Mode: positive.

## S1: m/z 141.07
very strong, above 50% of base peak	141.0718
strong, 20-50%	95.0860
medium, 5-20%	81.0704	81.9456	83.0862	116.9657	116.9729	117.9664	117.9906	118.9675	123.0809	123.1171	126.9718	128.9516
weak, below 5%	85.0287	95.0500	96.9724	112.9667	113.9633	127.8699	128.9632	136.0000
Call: No confident match or formula. RT = 4.7 min

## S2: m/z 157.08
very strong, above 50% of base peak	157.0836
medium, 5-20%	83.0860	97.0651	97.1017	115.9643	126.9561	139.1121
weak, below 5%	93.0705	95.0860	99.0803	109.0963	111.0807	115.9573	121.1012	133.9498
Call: Low-mass fragments fit 97.1017 C7H13+, 95.0860 C7H11+, 93.0705 C7H9+, 83.0860 C6H11+. RT = 4.7 min

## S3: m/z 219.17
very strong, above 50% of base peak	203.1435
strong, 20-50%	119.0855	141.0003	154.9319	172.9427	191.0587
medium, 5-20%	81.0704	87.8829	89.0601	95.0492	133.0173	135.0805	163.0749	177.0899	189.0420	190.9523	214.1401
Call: Low-mass fragments fit 89.0601 C4H9O2+. RT = 4.7 min

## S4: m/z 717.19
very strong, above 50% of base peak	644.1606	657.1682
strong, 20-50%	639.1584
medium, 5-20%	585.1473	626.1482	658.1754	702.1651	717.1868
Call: No annotation. RT = 4.7 min

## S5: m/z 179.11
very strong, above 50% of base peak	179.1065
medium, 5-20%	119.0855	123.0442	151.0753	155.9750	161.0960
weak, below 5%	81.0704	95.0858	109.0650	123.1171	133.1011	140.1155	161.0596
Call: Unassigned. RT = 4.7 min

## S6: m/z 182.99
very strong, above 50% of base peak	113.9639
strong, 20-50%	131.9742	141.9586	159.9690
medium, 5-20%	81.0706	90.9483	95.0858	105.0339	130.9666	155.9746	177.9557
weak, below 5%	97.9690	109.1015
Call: Reads as inorganic or metal-containing ion. Estimated probability 0.80. RT = 4.7 min

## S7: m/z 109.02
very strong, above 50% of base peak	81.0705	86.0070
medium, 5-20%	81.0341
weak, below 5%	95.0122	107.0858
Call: Not annotated. RT = 4.8 min

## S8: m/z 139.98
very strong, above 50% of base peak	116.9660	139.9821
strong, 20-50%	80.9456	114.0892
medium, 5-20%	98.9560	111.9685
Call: Reads as inorganic or metal-containing ion. Estimated probability 0.80. RT = 4.8 min

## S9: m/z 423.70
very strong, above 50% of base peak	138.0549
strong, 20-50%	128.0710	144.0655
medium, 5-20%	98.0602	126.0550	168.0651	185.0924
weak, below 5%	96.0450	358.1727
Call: Low-mass fragments fit 144.0655 C6H10NO3+, 128.0710 C6H10NO2+, 126.0550 C6H8NO2+, 98.0602 C5H8NO+. RT = 4.8 min

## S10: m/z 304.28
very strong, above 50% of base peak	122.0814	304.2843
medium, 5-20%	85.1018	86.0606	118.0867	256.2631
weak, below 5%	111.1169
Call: Low-mass fragments fit 86.0606 C4H8NO+, 85.1018 C6H13+. RT = 4.9 min

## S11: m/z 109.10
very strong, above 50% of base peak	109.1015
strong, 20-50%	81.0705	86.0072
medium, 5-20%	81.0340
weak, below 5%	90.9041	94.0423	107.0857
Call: Low-mass fragments fit 107.0857 C8H11+, 81.0705 C6H9+. RT = 4.9 min

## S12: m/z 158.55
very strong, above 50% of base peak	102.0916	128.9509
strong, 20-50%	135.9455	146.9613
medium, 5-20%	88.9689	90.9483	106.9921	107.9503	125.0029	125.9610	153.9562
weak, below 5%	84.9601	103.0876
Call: Reads as inorganic or metal-containing ion. Estimated probability 0.80. RT = 5.0 min

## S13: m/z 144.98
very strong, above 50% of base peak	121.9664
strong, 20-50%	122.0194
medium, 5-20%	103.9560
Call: Reads as inorganic or metal-containing ion. Estimated probability 0.80. RT = 5.0 min

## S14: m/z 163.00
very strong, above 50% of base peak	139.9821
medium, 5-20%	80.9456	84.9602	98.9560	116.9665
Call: Reads as inorganic or metal-containing ion. Estimated probability 0.80. RT = 5.0 min

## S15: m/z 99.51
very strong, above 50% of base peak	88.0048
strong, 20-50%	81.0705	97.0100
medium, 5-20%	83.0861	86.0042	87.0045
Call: No annotation. RT = 5.0 min

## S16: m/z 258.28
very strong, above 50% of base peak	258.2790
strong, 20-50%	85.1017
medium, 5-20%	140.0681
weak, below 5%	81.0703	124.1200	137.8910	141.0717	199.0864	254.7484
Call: Low-mass fragments fit 85.1017 C6H13+. RT = 5.0 min

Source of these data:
Species: Streptomyces albus
MS platform: Q Exactive
Study design: Streptomyces albus ATCC 21838 was grown on ISP2 agar and extracted with butanol and methanol to profile its metabolites.
Preparation in this study: Grown on ISP2 agar for 6 days; extracted with butanol or methanol; analysed on a Q Exactive.
Sample metadata: extract: methanol; strain: ATCC 21838; time: 6 days; medium: ISP2 agar
Study: Streptomyces albus ATCC 21838
MassIVE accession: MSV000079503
